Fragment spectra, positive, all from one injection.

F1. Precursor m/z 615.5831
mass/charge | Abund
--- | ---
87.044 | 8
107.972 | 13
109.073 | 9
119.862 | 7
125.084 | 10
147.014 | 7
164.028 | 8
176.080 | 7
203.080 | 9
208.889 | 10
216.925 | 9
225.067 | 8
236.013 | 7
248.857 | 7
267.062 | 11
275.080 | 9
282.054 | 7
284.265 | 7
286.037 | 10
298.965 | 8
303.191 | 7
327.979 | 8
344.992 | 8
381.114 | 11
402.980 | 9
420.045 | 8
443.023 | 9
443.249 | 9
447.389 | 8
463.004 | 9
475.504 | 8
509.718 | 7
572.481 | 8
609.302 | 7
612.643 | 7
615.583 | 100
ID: Tentative composition C38H76N2NaO2+. Another ion of the same compound would help confirm this. RT 776 s.

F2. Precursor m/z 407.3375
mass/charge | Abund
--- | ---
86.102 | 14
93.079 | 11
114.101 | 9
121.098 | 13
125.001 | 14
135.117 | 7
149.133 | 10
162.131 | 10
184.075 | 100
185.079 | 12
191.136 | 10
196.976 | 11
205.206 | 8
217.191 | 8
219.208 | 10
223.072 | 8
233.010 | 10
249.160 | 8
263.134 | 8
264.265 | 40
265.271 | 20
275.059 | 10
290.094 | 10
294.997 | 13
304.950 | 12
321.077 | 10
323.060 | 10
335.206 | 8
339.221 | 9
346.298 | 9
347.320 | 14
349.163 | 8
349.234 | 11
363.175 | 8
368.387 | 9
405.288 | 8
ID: By mass alone: 149.133 C11H17+, 135.117 C10H15+. Formula: undetermined. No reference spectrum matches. RT 462 s.

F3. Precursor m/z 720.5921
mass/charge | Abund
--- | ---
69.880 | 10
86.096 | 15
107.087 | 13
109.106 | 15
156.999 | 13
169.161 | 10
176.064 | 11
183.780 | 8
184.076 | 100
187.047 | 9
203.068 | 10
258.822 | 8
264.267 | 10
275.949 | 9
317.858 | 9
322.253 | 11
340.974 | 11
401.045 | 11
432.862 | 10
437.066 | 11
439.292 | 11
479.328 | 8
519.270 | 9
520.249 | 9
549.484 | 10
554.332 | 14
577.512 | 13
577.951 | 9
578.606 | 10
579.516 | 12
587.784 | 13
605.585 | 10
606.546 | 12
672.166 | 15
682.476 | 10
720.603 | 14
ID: Probably PC O-32:0, C40H82NO7P, as [M+H]+. (p = 0.74). RT 503 s.
Assigned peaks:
m/z 86.096 C5H12N+
m/z 264.267 C18H34N+
m/z 322.253 C23H32N+
m/z 606.546 C38H72NO4+

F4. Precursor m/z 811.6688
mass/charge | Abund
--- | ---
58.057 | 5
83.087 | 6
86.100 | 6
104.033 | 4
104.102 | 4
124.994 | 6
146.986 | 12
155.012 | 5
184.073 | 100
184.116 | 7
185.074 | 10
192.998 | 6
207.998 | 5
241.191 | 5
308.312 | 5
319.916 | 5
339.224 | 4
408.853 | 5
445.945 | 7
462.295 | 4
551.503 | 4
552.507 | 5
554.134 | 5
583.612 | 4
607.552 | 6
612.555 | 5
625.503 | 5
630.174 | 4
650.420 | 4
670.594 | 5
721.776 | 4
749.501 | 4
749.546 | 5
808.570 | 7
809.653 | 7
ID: Ion C47H92N2O6P+, likely [M+H]+ of C47H91N2O6P; structure open. (p = 0.89). RT 444 s.
Assigned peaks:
m/z 104.033 C3H6NO3+
m/z 241.191 C13H25N2O2+
m/z 462.295 C23H45NO6P+
m/z 625.503 C36H70N2O4P+

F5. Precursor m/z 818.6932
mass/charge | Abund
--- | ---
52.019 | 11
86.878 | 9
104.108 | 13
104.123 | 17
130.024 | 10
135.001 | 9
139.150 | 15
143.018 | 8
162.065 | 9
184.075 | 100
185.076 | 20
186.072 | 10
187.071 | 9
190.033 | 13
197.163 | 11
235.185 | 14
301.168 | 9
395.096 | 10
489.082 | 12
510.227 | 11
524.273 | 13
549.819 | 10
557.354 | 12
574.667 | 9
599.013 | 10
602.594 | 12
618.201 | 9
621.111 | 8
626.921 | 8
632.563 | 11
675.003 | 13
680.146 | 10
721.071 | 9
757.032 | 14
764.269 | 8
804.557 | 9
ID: By mass alone: 52.019 C3H2N+. Formula: undetermined. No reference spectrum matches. RT 402 s.

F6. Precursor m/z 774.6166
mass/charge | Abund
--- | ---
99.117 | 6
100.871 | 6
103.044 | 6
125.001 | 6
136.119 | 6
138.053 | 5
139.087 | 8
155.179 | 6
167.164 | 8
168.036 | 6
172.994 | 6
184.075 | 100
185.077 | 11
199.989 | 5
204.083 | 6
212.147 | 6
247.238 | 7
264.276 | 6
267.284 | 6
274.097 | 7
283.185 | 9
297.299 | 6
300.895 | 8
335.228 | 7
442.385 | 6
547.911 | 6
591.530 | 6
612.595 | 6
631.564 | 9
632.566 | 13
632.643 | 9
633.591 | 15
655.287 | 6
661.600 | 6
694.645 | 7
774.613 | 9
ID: By mass alone: 155.179 C11H23+, 139.087 C7H11N2O+, 99.117 C7H15+. Formula: undetermined. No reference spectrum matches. RT 503 s.

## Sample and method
Mass spectrometer: maXis
Run type: blank
Study: 3D WinCF Tubes
Tags: cystic fibrosis
